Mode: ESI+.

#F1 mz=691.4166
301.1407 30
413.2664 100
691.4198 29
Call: Tentative composition C40H60NaO8+. A better scan would help confirm this. Elutes at 584 s.

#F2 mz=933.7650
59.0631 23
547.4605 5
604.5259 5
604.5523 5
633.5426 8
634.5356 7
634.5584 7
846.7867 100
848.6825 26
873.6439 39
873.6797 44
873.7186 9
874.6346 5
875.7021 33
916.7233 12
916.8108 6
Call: Tentative composition C59H101N2O6+. This ion alone may not settle the call. Elutes at 590 s.

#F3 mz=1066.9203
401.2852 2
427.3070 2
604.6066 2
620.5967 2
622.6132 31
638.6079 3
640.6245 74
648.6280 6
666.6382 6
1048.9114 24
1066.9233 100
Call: Precursor loses H2O to 1048.9114. Fragments: 640.6245 C40H82NO4+, 622.6132 C40H80NO3+. [M+H]+ of C64H123NO10; a weak lead is CCCCCCCCCCCC=CC(O)C(COC1OC(CO)C(O)C(O)C1OC(=O)CCCCCCCCCCCCCCC)NC(=O)C(O)CCCCCCCCCCCCCCCCCCCCCCCC or something close to it. Likely class: Sphingolipids. Elutes at 592 s.

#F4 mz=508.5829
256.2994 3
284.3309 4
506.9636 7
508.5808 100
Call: Main product ions: 284.3309 C19H42N+, 256.2994 C17H38N+. The ion is C35H74N+. Likely class: Organonitrogen compounds. Elutes at 596 s.
Possible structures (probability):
- 33% N-hexadecyl-N-methyloctadecan-1-amine, CCCCCCCCCCCCCCCCCCN(C)CCCCCCCCCCCCCCCC as [M+H]+
- 3% heptadecyl-hexadecyl-dimethylazanium, CCCCCCCCCCCCCCCCC[N+](C)(C)CCCCCCCCCCCCCCCC as [M]+
- 64% something else

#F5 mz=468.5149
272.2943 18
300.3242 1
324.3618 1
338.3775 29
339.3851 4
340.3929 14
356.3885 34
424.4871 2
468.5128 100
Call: Assigned ions: 356.3885 C23H50NO+, 338.3775 C23H48N+. Ion C31H66NO+, likely [M]+ of C31H66NO; structure open. Likely class: Organonitrogen compounds. Elutes at 601 s.

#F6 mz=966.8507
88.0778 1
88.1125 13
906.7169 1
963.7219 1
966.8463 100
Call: Tentative composition C62H112NO6+. Elutes at 605 s.

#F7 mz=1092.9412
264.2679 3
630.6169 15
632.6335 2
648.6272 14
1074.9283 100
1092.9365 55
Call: Precursor loses H2O to 1074.9283. Assigned ions: 1074.9283 C66H124NO9+, 648.6272 C42H82NO3+, 630.6169 C42H80NO2+. Ion C66H126NO10+, likely [M+H]+ of C66H125NO10; structure open. Likely class: Sphingolipids. Elutes at 605 s.
Possible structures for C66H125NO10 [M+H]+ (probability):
- 15% CCCCCCC=CCCCCCCCCCC(=O)OC1C(OCC(NC(=O)C(O)CCCCCCCCCCCCCCCCCCCCCC)C(O)C=CCCCCCCCCCCCCC)OC(CO)C(O)C1O
- 85% something else

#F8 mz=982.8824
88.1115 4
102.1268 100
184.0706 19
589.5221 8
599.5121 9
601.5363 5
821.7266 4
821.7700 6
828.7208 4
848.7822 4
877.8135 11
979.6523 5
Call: Fragments: 821.7700 C56H101O3+, 589.5221 C38H69O4+. Tentative composition C63H116NO6+. Elutes at 618 s.

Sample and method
Organism: Mus musculus
Sample metadata: treatment: high-fat diet; strain: C57BL/6; time: 24 weeks of age; material: dorsal root ganglia
Dataset: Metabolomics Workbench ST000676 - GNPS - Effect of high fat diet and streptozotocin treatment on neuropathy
